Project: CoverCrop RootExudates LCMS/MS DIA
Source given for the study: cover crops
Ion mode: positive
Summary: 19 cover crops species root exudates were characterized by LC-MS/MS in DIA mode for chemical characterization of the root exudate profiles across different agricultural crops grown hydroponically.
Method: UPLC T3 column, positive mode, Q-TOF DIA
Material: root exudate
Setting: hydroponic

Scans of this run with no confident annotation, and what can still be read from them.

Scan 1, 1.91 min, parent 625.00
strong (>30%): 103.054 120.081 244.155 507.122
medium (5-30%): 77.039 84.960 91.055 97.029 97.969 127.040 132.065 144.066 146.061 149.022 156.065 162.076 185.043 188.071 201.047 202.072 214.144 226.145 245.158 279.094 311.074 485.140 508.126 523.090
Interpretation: Likely inorganic or metal-containing ion. A better scan would help confirm this.

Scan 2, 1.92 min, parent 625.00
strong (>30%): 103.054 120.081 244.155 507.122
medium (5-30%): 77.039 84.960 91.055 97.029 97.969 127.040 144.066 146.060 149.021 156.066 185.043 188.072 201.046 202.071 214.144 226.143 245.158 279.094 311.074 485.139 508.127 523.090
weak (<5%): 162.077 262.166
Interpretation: Likely inorganic or metal-containing ion. A better scan would help confirm this.

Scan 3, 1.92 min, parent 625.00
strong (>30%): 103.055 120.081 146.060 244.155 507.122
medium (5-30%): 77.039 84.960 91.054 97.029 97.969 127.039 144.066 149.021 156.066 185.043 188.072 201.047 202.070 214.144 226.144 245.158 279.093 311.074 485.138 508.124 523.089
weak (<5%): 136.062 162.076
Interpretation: Likely inorganic or metal-containing ion. A better scan would help confirm this.

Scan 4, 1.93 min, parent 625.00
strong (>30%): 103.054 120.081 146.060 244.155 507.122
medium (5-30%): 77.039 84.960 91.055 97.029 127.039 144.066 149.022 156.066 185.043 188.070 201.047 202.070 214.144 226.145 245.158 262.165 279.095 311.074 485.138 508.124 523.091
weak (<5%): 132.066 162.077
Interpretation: Likely inorganic or metal-containing ion. A better scan would help confirm this.

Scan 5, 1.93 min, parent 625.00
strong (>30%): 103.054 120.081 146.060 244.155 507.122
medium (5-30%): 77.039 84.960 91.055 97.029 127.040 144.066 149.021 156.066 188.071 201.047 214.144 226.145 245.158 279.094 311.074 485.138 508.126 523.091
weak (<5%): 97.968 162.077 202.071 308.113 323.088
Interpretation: Likely inorganic or metal-containing ion. A better scan would help confirm this.

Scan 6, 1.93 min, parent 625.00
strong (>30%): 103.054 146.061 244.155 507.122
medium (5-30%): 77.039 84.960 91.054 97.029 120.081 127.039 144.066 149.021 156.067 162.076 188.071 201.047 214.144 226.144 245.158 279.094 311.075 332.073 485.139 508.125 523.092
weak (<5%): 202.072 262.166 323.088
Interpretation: Likely inorganic or metal-containing ion. A better scan would help confirm this.

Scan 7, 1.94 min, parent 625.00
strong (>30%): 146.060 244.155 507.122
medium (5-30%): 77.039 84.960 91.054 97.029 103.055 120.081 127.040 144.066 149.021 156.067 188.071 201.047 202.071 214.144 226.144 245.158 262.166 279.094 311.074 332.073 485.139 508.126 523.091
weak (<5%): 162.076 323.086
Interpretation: Likely inorganic or metal-containing ion. A better scan would help confirm this.

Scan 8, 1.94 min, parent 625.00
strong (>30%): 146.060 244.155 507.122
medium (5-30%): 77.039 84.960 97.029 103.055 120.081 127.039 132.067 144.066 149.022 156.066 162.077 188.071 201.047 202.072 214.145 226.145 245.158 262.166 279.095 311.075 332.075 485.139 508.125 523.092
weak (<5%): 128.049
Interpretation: Likely inorganic or metal-containing ion. A better scan would help confirm this.

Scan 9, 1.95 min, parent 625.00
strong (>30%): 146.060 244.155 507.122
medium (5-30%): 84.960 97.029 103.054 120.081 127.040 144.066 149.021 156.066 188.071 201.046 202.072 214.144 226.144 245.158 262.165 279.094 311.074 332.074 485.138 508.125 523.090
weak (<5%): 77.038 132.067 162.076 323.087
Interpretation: Likely inorganic or metal-containing ion. A better scan would help confirm this.

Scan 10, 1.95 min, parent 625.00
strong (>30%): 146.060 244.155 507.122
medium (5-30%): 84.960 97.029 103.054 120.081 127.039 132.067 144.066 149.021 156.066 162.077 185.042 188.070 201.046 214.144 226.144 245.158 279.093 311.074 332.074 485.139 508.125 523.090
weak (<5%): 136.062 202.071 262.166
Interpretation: Likely inorganic or metal-containing ion. A better scan would help confirm this.

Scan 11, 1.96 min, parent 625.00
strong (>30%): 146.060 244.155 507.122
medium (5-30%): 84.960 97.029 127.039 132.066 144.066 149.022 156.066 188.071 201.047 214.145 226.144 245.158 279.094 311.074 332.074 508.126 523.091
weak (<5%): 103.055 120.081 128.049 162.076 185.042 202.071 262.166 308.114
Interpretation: Likely inorganic or metal-containing ion. A better scan would help confirm this.

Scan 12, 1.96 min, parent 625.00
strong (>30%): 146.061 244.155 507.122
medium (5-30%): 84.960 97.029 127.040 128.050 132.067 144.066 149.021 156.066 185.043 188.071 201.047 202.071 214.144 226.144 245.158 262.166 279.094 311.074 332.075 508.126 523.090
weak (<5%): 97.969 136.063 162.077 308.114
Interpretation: Likely inorganic or metal-containing ion. A better scan would help confirm this.

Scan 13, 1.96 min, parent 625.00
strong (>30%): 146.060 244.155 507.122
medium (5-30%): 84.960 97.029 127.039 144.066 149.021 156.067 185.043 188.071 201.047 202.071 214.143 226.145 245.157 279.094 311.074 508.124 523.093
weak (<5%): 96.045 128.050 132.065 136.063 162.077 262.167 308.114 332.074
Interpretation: Likely inorganic or metal-containing ion. A better scan would help confirm this.

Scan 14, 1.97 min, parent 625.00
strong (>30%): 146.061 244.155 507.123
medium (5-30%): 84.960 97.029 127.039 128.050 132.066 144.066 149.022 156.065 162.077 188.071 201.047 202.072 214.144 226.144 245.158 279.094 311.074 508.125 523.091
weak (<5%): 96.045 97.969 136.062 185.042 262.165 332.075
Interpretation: Likely inorganic or metal-containing ion. A better scan would help confirm this.

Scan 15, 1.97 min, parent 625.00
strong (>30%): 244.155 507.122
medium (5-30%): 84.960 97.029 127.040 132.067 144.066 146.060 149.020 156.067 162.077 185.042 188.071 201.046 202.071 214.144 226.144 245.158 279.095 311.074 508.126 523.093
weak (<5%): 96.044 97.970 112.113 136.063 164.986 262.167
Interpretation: Likely inorganic or metal-containing ion. A better scan would help confirm this.

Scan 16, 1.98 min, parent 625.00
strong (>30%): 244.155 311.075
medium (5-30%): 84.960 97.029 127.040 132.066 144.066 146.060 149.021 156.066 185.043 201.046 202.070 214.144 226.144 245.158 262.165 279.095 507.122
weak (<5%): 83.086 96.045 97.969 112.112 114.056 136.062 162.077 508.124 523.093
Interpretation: Likely inorganic or metal-containing ion. A better scan would help confirm this.

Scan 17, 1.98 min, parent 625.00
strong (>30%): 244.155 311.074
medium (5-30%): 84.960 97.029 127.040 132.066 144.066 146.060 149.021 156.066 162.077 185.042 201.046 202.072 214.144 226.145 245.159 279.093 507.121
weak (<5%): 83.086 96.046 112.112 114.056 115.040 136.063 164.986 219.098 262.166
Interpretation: Likely inorganic or metal-containing ion. A better scan would help confirm this.

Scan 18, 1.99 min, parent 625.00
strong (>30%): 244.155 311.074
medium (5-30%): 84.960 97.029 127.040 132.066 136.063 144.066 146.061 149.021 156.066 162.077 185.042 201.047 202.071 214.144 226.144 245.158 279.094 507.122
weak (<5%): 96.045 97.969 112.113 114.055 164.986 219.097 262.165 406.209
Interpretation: Likely inorganic or metal-containing ion. A better scan would help confirm this.

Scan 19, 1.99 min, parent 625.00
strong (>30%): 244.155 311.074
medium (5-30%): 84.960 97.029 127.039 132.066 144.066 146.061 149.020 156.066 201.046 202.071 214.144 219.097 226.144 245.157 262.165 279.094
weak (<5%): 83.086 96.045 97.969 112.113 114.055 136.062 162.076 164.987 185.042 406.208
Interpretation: Likely inorganic or metal-containing ion. A better scan would help confirm this.
